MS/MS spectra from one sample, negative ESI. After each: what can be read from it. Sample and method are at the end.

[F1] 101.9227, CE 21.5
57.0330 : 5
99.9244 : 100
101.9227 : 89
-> Reads as inorganic or metal-containing ion. This scan alone may not settle the call. The spectrum may be mixed. Observed at 1240 s.

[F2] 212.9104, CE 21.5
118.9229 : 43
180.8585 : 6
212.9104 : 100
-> Reads as inorganic or metal-containing ion. Observed at 1241 s.

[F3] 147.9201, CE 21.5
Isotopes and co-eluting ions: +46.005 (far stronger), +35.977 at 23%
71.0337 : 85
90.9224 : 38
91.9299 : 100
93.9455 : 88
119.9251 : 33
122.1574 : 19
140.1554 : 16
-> Reads as inorganic or metal-containing ion. Observed at 1241 s.

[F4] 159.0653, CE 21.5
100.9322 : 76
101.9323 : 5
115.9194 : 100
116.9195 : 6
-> Reads as inorganic or metal-containing ion. The spectrum may be mixed. Observed at 1241 s.

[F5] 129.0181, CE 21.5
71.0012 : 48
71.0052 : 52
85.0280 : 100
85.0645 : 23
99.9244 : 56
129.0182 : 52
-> Reads as inorganic or metal-containing ion. This scan alone may not settle the call. The spectrum may be mixed. Observed at 1241 s.

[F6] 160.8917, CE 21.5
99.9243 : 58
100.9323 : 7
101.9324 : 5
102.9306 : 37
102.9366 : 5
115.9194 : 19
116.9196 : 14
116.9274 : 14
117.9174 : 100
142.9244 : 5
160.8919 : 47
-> Reads as inorganic or metal-containing ion. The spectrum may be mixed. Observed at 1242 s.

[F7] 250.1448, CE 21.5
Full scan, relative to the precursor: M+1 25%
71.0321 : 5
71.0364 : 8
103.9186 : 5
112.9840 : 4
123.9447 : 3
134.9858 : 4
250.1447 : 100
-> Reads as inorganic or metal-containing ion. This scan alone may not settle the call. Observed at 1242 s.

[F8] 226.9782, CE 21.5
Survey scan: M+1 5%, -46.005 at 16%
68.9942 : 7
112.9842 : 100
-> Reads as inorganic or metal-containing ion. This scan alone may not settle the call. Observed at 1242 s.

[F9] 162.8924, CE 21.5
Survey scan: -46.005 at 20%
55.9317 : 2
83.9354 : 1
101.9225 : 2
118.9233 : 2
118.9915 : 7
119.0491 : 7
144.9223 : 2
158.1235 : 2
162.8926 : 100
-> Reads as inorganic or metal-containing ion. This scan alone may not settle the call. Observed at 1243 s.

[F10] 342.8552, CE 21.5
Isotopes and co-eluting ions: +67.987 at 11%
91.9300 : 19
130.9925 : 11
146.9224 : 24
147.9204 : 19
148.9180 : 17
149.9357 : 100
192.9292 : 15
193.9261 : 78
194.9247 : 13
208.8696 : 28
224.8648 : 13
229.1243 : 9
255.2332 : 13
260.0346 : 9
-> Reads as inorganic or metal-containing ion. Observed at 1243 s.

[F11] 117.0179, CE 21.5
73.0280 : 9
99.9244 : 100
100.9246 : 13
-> Reads as inorganic or metal-containing ion. The spectrum may be mixed. Observed at 1243 s.

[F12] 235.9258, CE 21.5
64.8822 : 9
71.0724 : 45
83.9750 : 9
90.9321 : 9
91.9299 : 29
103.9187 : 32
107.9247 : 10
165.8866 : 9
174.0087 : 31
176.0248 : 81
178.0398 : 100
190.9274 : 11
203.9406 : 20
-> Reads as inorganic or metal-containing ion. This scan alone may not settle the call. The spectrum may be mixed. Observed at 1243 s.

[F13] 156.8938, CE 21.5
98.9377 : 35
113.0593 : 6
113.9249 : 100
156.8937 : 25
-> Reads as inorganic or metal-containing ion. The spectrum may be mixed. Observed at 1243 s.

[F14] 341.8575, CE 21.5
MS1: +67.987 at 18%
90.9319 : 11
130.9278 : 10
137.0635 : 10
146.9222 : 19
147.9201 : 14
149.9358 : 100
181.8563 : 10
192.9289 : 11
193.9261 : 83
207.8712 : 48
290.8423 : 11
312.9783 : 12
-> Reads as inorganic or metal-containing ion. Observed at 1243 s.

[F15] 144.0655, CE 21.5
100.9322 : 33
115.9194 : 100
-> Reads as inorganic or metal-containing ion. Observed at 1243 s.

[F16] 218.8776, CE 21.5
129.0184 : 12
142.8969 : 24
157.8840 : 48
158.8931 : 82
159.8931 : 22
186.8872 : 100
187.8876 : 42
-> Reads as inorganic or metal-containing ion. Observed at 1244 s.

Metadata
Organism or sample type: Solanum lycopersicum
Acquired on: Thermo Q Exactive Plus Orbitrap
Preparation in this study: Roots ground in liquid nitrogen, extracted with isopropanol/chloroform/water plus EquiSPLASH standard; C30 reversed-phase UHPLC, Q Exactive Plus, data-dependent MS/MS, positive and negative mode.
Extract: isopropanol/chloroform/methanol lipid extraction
Material: roots
Strain: Moneymaker
Method: C30 reversed phase, negative mode
Treatment: control (no waterlogging)
Dataset: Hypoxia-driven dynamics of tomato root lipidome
